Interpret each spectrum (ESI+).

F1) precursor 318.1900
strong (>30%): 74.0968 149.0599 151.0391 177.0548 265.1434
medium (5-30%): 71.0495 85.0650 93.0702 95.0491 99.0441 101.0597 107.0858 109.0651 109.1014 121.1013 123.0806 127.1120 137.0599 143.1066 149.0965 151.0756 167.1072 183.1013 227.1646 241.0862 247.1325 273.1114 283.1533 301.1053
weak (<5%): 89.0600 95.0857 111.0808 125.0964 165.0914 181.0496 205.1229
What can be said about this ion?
Likely calcium adduct ion: CaC15H34O2S+. Elutes at 2.5 min.

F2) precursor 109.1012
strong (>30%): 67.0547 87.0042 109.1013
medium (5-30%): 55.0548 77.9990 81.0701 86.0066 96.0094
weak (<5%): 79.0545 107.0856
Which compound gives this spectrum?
Ion formula C8H13+; adduct and structure open. Elutes at 2.5 min.

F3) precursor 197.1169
strong (>30%): 107.0857 [C8H11+] 133.1013 135.1170 [C10H15+] 179.1069 [C11H15O2+] 197.1172 [C11H17O3+ (precursor)]
medium (5-30%): 71.0496 [C4H7O+] 81.0701 [C6H9+] 91.0542 [C7H7+] 93.0700 [C7H9+] 95.0493 [C6H7O+] 95.0856 [C7H11+] 99.0442 [C5H7O2+] 105.0701 [C8H9+] 109.0649 [C7H9O+] 109.1012 [C8H13+] 113.9639 119.0857 [C9H11+] 121.0647 [C8H9O+] 121.1014 123.0807 125.0599 [C7H9O2+] 135.0805 [C9H11O+] 137.0597 [C8H9O2+] 137.0962 [C9H13O+] 151.0390 151.0760 [C9H11O2+] 151.1122 [C10H15O+] 161.0963 [C11H13O+] 179.0718
weak (<5%): 56.9653 73.0287 [C3H5O2+] 97.0648 [C6H9O+] 111.0804 [C7H11O+] 123.1169 [C9H15+] 127.1119 [C8H15O+] 141.0911 [C8H13O2+]
What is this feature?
Likely Loliolide, CC1(C)CC(O)CC2(C)OC(=O)C=C12 (C11H16O3, [M+H]+). Elutes at 2.5 min.
Candidates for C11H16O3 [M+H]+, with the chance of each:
- 0.82 Loliolide, CC1(C)CC(O)CC2(C)OC(=O)C=C12
- 0.18 none of these

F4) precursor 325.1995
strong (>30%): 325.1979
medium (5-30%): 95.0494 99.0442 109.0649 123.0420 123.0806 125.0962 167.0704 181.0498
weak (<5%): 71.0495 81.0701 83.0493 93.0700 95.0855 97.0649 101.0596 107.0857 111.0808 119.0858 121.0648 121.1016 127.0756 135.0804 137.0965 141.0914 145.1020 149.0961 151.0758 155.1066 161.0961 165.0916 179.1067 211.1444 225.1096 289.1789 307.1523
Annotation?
Precursor loses 2 H2O to 289.1789. Tentative formulas, best first: C18H29O5+ (score 0.82, explains 91%). Assuming C18H29O5+: fragments: 289.1789 C18H25O3+, 181.0498 C9H9O4+, 179.1067 C11H15O2+, 167.0704 C9H11O3+, 165.0916 C10H13O2+, 161.0961 C11H13O+, 155.1066 C9H15O2+, 151.0758 C9H11O2+, 149.0961 C10H13O+, 145.1020 C11H13+, 141.0914 C8H13O2+, 137.0965 C9H13O+, 135.0804 C9H11O+, 127.0756 C7H11O2+, 121.0648 C8H9O+, 119.0858 C9H11+, 111.0808 C7H11O+, 109.0649 C7H9O+, 107.0857 C8H11+, 101.0596 C5H9O2+, 99.0442 C5H7O2+, 97.0649 C6H9O+, 95.0855 C7H11+, 95.0494 C6H7O+, 93.0700 C7H9+, 83.0493 C5H7O+, 81.0701 C6H9+, 71.0495 C4H7O+. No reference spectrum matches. Elutes at 2.5 min.

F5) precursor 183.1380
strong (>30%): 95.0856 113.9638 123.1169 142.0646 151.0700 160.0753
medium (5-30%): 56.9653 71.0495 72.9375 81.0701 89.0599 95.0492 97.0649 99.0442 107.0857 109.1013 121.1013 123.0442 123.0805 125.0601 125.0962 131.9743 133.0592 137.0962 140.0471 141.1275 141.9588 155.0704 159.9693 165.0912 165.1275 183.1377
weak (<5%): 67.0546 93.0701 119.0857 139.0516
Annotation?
Likely formula C11H18O2 ([M+H]+, ion C11H19O2+). Some main peaks are unassigned, so the spectrum may be mixed. Elutes at 2.5 min.

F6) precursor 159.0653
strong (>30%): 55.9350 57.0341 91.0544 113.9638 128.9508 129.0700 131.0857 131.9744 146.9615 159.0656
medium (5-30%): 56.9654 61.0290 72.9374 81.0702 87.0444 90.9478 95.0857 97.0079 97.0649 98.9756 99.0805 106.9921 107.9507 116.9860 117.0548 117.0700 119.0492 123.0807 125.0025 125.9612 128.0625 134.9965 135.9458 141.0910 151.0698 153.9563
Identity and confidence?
Likely formula C7H10O4 ([M+H]+, ion C7H11O4+). Some main peaks are unassigned, so the spectrum may be mixed. Elutes at 2.5 min.

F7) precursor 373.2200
strong (>30%): 109.1014 [C8H13+] 119.0857 [C9H11+] 133.1014 135.1170 [C10H15+] 175.1485 [C13H19+] 193.1591 [C13H21O+] 211.1698 [C13H23O2+]
medium (5-30%): 69.0703 [C5H9+] 81.0702 [C6H9+] 85.0287 [C4H5O2+] 95.0857 [C7H11+] 99.0443 [C5H7O2+] 107.0858 [C8H11+] 109.0650 [C7H9O+] 121.1014 123.0805 134.1048 137.0964 [C9H13O+] 138.0996 149.1330 [C11H17+] 151.1125 [C10H15O+] 151.1484 [C11H19+] 192.1467 210.1576
weak (<5%): 69.0340 83.0494 [C5H7O+] 85.0651 93.0699 [C7H9+] 95.0492 99.0806 111.0807 [C7H11O+] 123.1169 [C9H15+] 135.0805 [C9H11O+] 136.1203 191.1443 [C13H19O+] 209.1540
Which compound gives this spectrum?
Likely formula C19H32O7 ([M+H]+, ion C19H33O7+). Elutes at 2.6 min.
Candidates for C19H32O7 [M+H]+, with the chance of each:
- 0.12 CC1=CC(=O)CC(C)(C)C1CCC(C)OC1OC(CO)C(O)C(O)C1O
- 0.88 none of these

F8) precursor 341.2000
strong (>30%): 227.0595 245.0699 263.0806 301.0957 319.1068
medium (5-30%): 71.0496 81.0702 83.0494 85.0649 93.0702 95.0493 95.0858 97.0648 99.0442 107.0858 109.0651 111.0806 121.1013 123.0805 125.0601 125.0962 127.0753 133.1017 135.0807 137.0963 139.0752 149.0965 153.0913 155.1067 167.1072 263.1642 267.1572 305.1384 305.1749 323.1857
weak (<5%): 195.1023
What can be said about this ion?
By mass alone: 107.0858 C8H11+, 95.0858 C7H11+, 93.0702 C7H9+, 81.0702 C6H9+. No formula scored well. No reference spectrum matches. Elutes at 2.6 min.

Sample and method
Organism: Homo sapiens
Acquired on: Q Exactive
This injection: method: C18 positive ESI, Q Exactive; material: arm skin; extract: ethanol-water (9:1); clinical group: healthy
Data set: Amerindians UrbanizationGradient
MassIVE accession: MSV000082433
